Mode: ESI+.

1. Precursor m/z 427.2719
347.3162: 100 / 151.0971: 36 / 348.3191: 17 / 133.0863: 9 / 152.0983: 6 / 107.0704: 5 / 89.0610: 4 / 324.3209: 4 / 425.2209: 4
Tentatively 2-[2-(2-tetradecoxyethoxy)ethoxy]ethyl hydrogen sulfate, CCCCCCCCCCCCCCOCCOCCOCCOS(=O)(=O)O or a related isomer (C20H42O7S, [M+H]+). Likely class: Organic sulfuric acids and derivatives. Confidence 0.62. Retention 409 s.
Candidates for C20H42O7S [M+H]+, with the chance of each: 2-[2-(2-tetradecoxyethoxy)ethoxy]ethyl hydrogen sulfate, CCCCCCCCCCCCCCOCCOCCOCCOS(=O)(=O)O 62% | not listed 38%
Peak formulas, by exact mass: 107.0704: C4H11O3+ | 133.0863: C6H13O3+ | 151.0971: C6H15O4+ | 347.3162: C20H43O4+ (SO3 lost)

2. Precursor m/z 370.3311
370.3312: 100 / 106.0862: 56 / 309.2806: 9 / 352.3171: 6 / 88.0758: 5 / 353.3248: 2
Likely the lipid FA 18:1 amide of diethanolamine (C22H43NO3, [M+H]+). Confidence 0.72. Retention 410 s.
Peak formulas, by exact mass: 88.0758: C4H10NO+ | 106.0862: C4H12NO2+ | 309.2806: C20H37O2+ (C2H7NO lost) | 370.3312: C22H44NO3+ (precursor)

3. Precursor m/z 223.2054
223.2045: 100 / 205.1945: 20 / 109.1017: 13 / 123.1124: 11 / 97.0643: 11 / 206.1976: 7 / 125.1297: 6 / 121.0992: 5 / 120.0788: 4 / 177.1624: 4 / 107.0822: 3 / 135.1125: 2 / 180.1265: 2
Composition C15H27O+; not identified further. This scan alone may not settle the call. Confidence 0.98. Retention 415 s.
Candidates for C15H26O [M+H]+, with the chance of each: Bisabolol, CC(C)=CCCC(C)(O)C1CC=C(C)CC1 31% | nerolidol, C=CC(C)(O)CCC=C(C)CCC=C(C)C 5% | not listed 64%
Peak formulas, by exact mass: 97.0643: C6H9O+ | 109.1017: C8H13+ | 177.1624: C13H21+ (C2H6O lost) | 205.1945: C15H25+ (H2O lost) | 223.2045: C15H27O+ (precursor)

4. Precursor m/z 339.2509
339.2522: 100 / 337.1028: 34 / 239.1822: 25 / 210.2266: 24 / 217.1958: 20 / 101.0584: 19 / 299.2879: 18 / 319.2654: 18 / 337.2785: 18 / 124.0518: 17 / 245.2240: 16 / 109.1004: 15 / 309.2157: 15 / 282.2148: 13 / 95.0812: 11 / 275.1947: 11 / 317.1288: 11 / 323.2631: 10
Tentative composition C20H35O4+. This scan alone may not settle the call. Retention 416 s.

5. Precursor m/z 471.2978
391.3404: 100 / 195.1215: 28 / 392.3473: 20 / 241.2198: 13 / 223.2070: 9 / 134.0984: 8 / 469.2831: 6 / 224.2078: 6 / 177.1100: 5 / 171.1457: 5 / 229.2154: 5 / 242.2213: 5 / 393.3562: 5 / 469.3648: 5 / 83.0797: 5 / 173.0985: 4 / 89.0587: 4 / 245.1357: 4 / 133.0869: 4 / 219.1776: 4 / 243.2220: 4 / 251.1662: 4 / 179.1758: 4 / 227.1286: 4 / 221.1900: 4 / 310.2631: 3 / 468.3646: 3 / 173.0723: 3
Tentatively CCCCCCCCCCCCCCOCCOCCOCCOCCOS(=O)(=O)O or a related isomer (C22H46O8S, [M+H]+). Likely class: Organic sulfuric acids and derivatives. This scan alone may not settle the call. Confidence 0.66. Retention 416 s.
Candidates for C22H46O8S [M+H]+, with the chance of each: CCCCCCCCCCCCCCOCCOCCOCCOCCOS(=O)(=O)O 66% | not listed 34%
Peak formulas, by exact mass: 89.0587: C4H9O2+ | 173.0985: C9H17OS+ | 223.2070: C15H27O+ | 229.2154: C14H29O2+ | 245.1357: C16H21S+ | 391.3404: C22H47O5+ (SO3 lost)

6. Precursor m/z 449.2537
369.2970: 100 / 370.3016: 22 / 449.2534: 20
Likely 2-[2-(2-tetradecoxyethoxy)ethoxy]ethyl hydrogen sulfate, CCCCCCCCCCCCCCOCCOCCOCCOS(=O)(=O)O or a close isomer (C20H42O7S, [M+Na]+). Likely class: Organic sulfuric acids and derivatives. Confidence 0.79. Retention 406 s.
Candidates for C20H42O7S [M+Na]+, with the chance of each: 2-[2-(2-tetradecoxyethoxy)ethoxy]ethyl hydrogen sulfate, CCCCCCCCCCCCCCOCCOCCOCCOS(=O)(=O)O 79% | not listed 21%
Peak formulas, by exact mass: 369.2970: C20H42NaO4+ (SO3 lost)

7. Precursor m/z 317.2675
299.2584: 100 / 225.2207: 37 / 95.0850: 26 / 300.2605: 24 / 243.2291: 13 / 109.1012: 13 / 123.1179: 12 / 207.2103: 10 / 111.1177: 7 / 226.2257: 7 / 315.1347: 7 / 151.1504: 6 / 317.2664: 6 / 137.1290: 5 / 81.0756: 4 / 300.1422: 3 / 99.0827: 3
Likely the lipid MG 15:0 (C18H36O4, [M+H]+). Confidence 0.79. Retention 408 s.
Peak formulas, by exact mass: 95.0850: C7H11+ | 109.1012: C8H13+ | 111.1177: C8H15+ | 123.1179: C9H15+ | 207.2103: C15H27+ | 225.2207: C15H29O+ (C3H8O3 lost) | 299.2584: C18H35O3+ (H2O lost) | 317.2664: C18H37O4+ (precursor)

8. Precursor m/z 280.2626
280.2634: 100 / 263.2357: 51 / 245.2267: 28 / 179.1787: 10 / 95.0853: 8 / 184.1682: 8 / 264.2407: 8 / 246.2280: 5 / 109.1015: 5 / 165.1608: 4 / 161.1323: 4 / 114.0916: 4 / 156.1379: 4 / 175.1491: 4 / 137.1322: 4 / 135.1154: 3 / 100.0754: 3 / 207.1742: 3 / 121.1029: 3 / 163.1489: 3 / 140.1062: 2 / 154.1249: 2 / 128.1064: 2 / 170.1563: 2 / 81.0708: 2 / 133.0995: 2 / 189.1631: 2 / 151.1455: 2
A weak lead: FA 18:2 amide, C18H33NO, [M+H]+. Confidence 0.63. Retention 408 s.
Peak formulas, by exact mass: 81.0708: C6H9+ | 95.0853: C7H11+ | 100.0754: C5H10NO+ | 109.1015: C8H13+ | 114.0916: C6H12NO+ | 128.1064: C7H14NO+ | 135.1154: C10H15+ | 137.1322: C10H17+ | 140.1062: C8H14NO+ | 156.1379: C9H18NO+ | 163.1489: C12H19+ | 179.1787: C13H23+ | 184.1682: C11H22NO+ (C7H12 lost) | 207.1742: C14H23O+ (C4H11N lost) | 245.2267: C18H29+ (H2O + NH3 lost) | 263.2357: C18H31O+ (NH3 lost) | 280.2634: C18H34NO+ (precursor)

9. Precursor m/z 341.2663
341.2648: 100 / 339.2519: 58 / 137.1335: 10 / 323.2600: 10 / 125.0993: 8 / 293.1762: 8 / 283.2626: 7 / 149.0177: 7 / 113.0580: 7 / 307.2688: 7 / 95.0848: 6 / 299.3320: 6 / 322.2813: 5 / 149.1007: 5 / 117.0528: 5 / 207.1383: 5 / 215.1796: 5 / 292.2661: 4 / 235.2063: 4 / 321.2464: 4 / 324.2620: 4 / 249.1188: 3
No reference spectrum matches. Candidate ion formulas, none certain: C20H37O4+ 0.29. Low-mass fragments fit 137.1335 C10H17+. Retention 406 s.

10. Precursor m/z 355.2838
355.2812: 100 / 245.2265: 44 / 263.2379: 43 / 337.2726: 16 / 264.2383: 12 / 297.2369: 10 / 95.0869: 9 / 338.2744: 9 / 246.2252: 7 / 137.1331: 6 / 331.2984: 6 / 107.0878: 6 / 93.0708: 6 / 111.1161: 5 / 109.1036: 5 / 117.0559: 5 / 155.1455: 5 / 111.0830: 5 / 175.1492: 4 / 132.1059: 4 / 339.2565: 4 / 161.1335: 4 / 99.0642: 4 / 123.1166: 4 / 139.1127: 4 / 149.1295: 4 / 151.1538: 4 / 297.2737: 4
Likely the lipid MG 18:2 (C21H38O4, [M+H]+). Confidence 0.90. Retention 418 s.
Peak formulas, by exact mass: 93.0708: C7H9+ | 111.1161: C8H15+ | 123.1166: C9H15+ | 137.1331: C10H17+ | 139.1127: C9H15O+ | 161.1335: C12H17+ | 175.1492: C13H19+ | 245.2265: C18H29+ | 263.2379: C18H31O+ (C3H8O3 lost) | 337.2726: C21H37O3+ (H2O lost) | 355.2812: C21H39O4+ (precursor)

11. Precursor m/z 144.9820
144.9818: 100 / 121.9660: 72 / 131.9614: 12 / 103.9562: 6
Reads as inorganic or metal-containing ion. Confidence 0.80. Retention 406 s.

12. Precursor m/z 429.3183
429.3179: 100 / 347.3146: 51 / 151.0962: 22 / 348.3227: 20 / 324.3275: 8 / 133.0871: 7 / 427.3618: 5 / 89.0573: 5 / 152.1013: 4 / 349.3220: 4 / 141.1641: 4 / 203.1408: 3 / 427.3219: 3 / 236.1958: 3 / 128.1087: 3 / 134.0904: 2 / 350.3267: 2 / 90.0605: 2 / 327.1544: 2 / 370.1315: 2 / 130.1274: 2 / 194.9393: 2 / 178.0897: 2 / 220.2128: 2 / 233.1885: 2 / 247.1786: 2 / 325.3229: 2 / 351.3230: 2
Tentatively Laureth-5, CCCCCCCCCCCCOCCOCCOCCOCCOCCO or a related isomer (C22H46O6, [M+Na]+). This ion alone may not settle the call. Confidence 0.67. Retention 405 s.
Peak formulas, by exact mass: 141.1641: C10H21+ | 151.0962: C6H15O4+ | 347.3146: C20H43O4+ (C2H3NaO2 lost) | 429.3179: C22H46NaO6+ (precursor)

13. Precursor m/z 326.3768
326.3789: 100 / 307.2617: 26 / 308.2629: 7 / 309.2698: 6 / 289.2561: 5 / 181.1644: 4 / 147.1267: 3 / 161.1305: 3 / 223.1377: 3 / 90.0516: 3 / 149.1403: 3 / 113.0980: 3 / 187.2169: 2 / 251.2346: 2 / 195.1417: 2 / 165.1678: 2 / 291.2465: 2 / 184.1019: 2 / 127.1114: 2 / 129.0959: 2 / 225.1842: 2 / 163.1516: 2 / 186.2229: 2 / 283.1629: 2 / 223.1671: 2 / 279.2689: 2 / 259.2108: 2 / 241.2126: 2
Composition C22H48N+; not identified further. This scan alone may not settle the call. Retention 415 s.

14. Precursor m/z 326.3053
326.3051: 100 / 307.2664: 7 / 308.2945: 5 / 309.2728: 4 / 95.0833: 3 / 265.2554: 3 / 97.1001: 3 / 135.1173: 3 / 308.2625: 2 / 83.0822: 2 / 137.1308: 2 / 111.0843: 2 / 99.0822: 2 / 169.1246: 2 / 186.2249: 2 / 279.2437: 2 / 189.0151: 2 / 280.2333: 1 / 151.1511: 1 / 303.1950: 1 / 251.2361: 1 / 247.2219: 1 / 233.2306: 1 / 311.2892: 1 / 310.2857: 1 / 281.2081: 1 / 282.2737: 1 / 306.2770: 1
Composition C20H40NO2+; not identified further. Retention 419 s.

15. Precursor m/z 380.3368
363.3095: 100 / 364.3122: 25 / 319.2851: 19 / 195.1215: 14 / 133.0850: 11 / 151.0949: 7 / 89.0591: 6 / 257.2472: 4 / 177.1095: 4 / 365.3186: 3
Likely 3,6,9,12-Tetraoxatetracosan-1-ol, CCCCCCCCCCCCOCCOCCOCCOCCO or a close isomer (C20H42O5, [M+NH4]+). Likely class: Organooxygen compounds. Confidence 0.84. Retention 404 s.
Candidates for C20H42O5 [M+NH4]+, with the chance of each: 3,6,9,12-Tetraoxatetracosan-1-ol, CCCCCCCCCCCCOCCOCCOCCOCCO 84% | not listed 16%
Peak formulas, by exact mass: 151.0949: C6H15O4+ | 195.1215: C8H19O5+ | 319.2851: C18H39O4+ (C2H7NO lost) | 363.3095: C20H43O5+ (NH3 lost)

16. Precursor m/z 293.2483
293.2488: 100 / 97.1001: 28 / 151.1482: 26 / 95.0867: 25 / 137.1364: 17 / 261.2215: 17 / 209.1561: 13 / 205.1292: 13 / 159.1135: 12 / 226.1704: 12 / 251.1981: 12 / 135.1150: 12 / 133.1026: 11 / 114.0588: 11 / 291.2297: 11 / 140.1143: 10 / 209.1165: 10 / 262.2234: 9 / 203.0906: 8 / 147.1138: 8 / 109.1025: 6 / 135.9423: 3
Tentative composition C19H33O2+. Retention 412 s.

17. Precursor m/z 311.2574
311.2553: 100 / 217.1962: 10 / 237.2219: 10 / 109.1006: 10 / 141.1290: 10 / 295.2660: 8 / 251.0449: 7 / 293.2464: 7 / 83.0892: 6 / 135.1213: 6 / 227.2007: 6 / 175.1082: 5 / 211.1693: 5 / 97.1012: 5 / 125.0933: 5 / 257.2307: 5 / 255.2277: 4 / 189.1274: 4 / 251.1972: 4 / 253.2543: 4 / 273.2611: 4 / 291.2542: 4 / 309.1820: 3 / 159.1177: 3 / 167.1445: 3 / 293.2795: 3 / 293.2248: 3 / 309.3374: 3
Likely formula C19H34O3 ([M+H]+, ion C19H35O3+). Retention 405 s.

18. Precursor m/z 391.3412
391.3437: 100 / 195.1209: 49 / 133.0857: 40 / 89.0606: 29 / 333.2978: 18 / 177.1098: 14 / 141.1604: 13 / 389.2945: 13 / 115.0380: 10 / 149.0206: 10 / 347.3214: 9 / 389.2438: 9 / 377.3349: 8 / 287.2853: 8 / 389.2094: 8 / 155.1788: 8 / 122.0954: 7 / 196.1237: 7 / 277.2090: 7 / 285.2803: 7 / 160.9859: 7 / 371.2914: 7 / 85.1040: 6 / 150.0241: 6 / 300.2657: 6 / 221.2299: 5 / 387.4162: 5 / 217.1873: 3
Likely formula C22H46O5 ([M+H]+, ion C22H47O5+). Confidence 0.75. Retention 413 s.
Candidates for C22H46O5 [M+H]+, with the chance of each: 2-[2-[2-(2-tetradecoxyethoxy)ethoxy]ethoxy]ethanol, CCCCCCCCCCCCCCOCCOCCOCCOCCO 38% | 2-[2-[2-(2-tetradecan-6-yloxyethoxy)ethoxy]ethoxy]ethanol, CCCCCCCCC(CCCCC)OCCOCCOCCOCCO 4% | not listed 58%
Peak formulas, by exact mass: 115.0380: C5H7O3+ | 155.1788: C11H23+ | 195.1209: C8H19O5+ | 285.2803: C18H37O2+ | 333.2978: C19H41O4+ (C3H6O lost) | 391.3437: C22H47O5+ (precursor)

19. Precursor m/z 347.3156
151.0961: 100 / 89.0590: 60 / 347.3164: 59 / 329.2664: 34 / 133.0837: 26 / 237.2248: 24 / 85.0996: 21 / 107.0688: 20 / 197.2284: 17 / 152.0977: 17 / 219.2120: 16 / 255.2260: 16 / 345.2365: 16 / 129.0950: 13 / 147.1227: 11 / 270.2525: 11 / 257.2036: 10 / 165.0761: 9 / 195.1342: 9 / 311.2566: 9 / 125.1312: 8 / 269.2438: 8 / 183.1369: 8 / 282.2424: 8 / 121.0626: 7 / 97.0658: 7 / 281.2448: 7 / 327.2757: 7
Composition C20H43O4+; not identified further. May be an in-source fragment. Retention 407 s.

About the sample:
Source: Homo sapiens
MS platform: maXis
Preparation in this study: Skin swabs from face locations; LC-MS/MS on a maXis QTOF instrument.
Sample: time: day 14, 88 hours after use; treatment: Colgate facial cleanser; material: facial skin swab
Title: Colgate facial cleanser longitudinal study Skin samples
